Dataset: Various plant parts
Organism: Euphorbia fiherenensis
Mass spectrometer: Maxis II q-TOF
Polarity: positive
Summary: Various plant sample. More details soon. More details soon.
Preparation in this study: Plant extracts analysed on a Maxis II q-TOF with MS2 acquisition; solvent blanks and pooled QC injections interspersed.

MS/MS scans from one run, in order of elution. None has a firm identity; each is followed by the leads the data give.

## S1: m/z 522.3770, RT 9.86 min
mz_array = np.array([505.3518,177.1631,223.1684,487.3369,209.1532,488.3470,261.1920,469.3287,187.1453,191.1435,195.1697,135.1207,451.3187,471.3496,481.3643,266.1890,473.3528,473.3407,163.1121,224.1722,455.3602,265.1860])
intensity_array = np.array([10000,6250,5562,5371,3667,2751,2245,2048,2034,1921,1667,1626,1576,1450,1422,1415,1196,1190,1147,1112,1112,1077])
label = ["C30H49O6+ loss of NH3","","C14H23O2+","C30H47O5+ loss of H2O + NH3","C13H21O2+","","","C30H45O4+ loss of 2 H2O + NH3","","C13H19O+","","","C30H43O3+ loss of H9NO3","","","C19H24N+","","","C11H15O+","","",""]
Assignment: Likely formula C30H51NO6 ([M+H]+, ion C30H52NO6+). This scan alone may not settle the call. Confidence 0.76.

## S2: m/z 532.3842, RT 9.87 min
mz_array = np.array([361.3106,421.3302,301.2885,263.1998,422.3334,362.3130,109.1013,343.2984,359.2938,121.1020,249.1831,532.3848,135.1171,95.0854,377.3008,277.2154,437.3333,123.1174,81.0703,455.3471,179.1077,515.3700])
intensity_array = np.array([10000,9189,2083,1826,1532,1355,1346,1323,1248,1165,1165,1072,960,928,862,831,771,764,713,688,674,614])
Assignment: Likely formula C28H50O8 ([M+NH4]+, ion C28H54NO8+).

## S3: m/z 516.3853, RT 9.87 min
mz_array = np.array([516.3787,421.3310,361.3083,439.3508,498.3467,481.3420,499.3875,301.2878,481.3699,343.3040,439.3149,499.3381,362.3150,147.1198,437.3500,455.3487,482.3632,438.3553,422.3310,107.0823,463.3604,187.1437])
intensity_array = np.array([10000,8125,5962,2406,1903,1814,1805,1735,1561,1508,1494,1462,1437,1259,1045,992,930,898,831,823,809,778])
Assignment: Not annotated.
